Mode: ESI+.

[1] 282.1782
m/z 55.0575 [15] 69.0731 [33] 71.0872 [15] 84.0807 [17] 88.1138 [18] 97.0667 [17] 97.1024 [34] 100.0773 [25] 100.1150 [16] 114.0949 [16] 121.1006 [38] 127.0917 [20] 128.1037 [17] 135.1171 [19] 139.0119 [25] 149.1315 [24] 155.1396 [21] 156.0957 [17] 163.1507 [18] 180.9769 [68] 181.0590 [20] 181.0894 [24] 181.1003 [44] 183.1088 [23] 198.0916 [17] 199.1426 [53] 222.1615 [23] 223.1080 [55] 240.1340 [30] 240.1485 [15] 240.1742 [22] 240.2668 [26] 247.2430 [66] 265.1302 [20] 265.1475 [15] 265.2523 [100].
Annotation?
By mass alone: 84.0807 C5H10N+. Eluted at 155 s.

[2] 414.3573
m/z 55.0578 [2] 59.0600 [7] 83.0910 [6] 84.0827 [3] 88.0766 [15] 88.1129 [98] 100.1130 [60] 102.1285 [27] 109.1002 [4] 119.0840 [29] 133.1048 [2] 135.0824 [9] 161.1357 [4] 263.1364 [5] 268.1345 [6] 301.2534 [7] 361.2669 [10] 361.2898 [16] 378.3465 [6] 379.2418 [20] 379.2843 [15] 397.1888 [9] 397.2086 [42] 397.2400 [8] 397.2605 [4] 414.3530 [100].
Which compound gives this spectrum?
By mass alone: 102.1285 C6H16N+, 100.1130 C6H14N+, 88.1129 C5H14N+, 88.0766 C4H10NO+, 59.0600 C2H7N2+. Eluted at 51 s.

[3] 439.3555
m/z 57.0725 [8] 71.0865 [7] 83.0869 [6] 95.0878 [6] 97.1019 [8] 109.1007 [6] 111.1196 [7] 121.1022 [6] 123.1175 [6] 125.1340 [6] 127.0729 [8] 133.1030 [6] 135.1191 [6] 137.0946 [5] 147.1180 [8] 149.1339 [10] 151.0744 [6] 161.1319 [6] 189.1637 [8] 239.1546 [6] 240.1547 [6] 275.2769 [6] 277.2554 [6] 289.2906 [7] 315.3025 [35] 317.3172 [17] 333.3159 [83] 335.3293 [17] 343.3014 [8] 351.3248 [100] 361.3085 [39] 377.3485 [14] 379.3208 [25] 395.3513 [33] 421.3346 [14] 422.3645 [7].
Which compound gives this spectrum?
Ion formula probably C30H47O2+. Eluted at 237 s.
Peaks:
71.0865 C5H11+
97.1019 C7H13+
109.1007 C8H13+
121.1022 C9H13+
123.1175 C9H15+
147.1180 C11H15+
161.1319 C12H17+
189.1637 C14H21+
289.2906 C21H37+ loss of C9H10O2
333.3159 C23H41O+ loss of C7H6O
335.3293 C23H43O+ loss of C7H4O
343.3014 C24H39O+ loss of C6H8O
351.3248 C23H43O2+ loss of C7H4
361.3085 C24H41O2+ loss of C6H6

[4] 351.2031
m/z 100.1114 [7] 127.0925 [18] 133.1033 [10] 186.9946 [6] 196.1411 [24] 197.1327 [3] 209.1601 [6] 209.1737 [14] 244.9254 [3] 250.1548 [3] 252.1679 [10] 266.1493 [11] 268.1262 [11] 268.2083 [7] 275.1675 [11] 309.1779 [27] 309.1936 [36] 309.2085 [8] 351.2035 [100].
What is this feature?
Losses from the precursor: C2H2O to 309.1936. By mass alone: 100.1114 C6H14N+. Eluted at 163 s.

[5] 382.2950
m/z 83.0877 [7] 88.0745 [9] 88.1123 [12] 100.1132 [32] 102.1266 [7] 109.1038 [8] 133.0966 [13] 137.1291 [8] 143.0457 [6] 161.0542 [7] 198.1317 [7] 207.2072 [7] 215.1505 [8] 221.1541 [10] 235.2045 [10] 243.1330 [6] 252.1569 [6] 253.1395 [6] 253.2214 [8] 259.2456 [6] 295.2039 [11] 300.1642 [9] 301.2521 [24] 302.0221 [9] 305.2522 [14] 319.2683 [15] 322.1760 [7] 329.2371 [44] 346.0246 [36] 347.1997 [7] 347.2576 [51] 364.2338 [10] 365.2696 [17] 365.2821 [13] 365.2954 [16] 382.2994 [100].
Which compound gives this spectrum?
Composition C22H40NO4+; not identified further. Eluted at 51 s.

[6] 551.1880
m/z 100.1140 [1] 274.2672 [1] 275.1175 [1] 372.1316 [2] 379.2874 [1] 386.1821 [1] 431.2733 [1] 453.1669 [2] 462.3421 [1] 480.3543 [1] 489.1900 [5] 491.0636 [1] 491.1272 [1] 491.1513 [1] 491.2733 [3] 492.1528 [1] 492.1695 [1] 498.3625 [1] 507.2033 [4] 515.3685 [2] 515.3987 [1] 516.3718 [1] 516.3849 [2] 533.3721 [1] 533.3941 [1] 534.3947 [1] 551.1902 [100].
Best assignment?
Ion formula probably C28H32NaO10+. Eluted at 49 s.

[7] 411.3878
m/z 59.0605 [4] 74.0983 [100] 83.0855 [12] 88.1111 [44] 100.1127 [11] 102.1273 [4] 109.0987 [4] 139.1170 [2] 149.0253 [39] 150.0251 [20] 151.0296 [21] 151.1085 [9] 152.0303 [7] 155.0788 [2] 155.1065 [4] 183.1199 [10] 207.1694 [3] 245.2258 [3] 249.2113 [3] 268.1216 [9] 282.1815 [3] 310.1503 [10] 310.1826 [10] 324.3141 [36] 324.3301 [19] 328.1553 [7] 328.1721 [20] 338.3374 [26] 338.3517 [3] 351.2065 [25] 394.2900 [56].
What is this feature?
By mass alone: 100.1127 C6H14N+, 83.0855 C6H11+. Eluted at 268 s.

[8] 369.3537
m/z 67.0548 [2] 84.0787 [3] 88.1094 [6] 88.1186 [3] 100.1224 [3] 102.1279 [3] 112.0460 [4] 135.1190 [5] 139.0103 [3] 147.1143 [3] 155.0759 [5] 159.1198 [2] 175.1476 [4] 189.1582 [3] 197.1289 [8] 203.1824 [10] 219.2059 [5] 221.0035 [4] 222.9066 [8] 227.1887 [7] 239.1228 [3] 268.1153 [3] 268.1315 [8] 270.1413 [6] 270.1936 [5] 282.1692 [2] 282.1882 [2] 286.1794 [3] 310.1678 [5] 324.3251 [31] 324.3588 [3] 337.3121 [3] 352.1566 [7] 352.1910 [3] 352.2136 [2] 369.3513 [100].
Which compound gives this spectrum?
Ion formula probably C27H45+. Possibly formed in the source. Eluted at 247 s.

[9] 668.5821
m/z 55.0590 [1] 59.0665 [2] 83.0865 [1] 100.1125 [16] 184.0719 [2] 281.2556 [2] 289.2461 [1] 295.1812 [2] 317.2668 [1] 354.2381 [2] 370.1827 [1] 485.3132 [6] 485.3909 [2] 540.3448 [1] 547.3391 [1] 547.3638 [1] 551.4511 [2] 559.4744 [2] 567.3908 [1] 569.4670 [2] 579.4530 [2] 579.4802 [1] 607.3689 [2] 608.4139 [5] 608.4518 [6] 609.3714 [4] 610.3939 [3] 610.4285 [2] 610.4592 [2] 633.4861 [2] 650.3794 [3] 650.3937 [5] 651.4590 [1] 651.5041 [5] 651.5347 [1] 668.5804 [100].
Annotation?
By mass alone: 100.1125 C6H14N+, 83.0865 C6H11+. Eluted at 133 s.

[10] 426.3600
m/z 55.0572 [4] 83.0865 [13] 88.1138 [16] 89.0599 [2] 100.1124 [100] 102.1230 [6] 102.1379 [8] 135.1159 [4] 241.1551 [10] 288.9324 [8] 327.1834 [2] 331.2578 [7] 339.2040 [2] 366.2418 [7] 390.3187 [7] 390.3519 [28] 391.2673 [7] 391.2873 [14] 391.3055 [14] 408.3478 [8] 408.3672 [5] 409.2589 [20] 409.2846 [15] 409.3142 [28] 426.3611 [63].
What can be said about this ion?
By mass alone: 100.1124 C6H14N+, 83.0865 C6H11+. Eluted at 53 s.

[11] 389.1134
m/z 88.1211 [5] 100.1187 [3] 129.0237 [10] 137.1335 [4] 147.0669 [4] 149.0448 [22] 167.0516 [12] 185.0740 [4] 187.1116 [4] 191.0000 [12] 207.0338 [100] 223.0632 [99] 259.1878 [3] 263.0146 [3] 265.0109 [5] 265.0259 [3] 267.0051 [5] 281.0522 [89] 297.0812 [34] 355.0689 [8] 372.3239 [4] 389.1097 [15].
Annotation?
Likely siloxane background ion. Eluted at 81 s.

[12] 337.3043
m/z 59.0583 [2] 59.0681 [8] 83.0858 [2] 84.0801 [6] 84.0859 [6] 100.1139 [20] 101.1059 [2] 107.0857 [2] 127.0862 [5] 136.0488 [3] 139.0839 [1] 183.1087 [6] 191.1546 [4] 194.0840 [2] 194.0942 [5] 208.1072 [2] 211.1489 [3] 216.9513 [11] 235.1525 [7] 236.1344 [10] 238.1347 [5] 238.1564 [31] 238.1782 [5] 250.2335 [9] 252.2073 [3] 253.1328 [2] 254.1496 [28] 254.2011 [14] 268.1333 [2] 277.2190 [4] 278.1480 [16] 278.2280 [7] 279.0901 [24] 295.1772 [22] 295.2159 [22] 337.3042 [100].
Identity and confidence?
By mass alone: 107.0857 C8H11+, 84.0801 C5H10N+, 83.0858 C6H11+. Eluted at 161 s.

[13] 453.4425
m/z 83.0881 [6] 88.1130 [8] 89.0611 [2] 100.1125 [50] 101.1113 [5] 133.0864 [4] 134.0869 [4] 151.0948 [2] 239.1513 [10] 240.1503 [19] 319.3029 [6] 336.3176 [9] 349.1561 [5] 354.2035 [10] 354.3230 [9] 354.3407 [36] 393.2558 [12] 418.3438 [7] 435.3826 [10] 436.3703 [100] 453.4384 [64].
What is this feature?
By mass alone: 100.1125 C6H14N+, 88.1130 C5H14N+. Eluted at 158 s.

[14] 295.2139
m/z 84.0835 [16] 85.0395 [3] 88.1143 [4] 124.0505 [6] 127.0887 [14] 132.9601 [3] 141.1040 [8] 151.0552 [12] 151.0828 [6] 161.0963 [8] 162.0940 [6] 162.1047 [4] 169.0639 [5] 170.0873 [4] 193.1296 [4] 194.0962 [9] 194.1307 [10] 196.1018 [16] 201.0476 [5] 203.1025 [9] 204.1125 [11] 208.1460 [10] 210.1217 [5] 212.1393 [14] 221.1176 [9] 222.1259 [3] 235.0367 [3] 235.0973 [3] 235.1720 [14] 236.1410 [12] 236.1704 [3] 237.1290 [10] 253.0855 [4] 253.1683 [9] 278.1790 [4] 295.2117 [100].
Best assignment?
Losses from the precursor: C3H6 to 253.1683, C3H9N to 236.1410. By mass alone: 85.0395 C3H5N2O+. Eluted at 184 s.

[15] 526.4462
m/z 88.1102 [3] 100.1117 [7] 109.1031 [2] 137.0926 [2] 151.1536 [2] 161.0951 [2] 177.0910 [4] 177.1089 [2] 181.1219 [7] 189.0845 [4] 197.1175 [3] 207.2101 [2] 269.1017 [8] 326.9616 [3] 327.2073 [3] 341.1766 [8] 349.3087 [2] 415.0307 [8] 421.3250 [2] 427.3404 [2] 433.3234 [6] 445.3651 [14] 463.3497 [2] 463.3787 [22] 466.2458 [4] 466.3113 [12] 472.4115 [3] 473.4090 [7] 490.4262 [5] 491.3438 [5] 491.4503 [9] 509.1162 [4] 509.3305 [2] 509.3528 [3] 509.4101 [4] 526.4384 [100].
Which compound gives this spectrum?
Losses from the precursor: 2 H2O to 490.4262. By mass alone: 100.1117 C6H14N+. Eluted at 202 s.

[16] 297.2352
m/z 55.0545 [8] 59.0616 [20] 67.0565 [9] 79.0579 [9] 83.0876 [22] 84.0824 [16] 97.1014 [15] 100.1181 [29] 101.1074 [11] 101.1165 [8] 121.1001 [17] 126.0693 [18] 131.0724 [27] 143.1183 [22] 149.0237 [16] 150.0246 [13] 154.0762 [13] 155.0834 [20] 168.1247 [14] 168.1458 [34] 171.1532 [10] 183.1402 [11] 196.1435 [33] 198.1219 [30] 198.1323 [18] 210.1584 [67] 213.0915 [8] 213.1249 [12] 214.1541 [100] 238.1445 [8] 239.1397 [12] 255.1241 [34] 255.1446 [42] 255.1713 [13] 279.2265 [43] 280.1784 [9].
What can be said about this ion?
Losses from the precursor: H2O to 279.2265. By mass alone: 101.1074 C5H13N2+, 97.1014 C7H13+, 55.0545 C4H7+. Eluted at 161 s.

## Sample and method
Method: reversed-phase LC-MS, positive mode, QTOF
Run type: pooled QC
Title: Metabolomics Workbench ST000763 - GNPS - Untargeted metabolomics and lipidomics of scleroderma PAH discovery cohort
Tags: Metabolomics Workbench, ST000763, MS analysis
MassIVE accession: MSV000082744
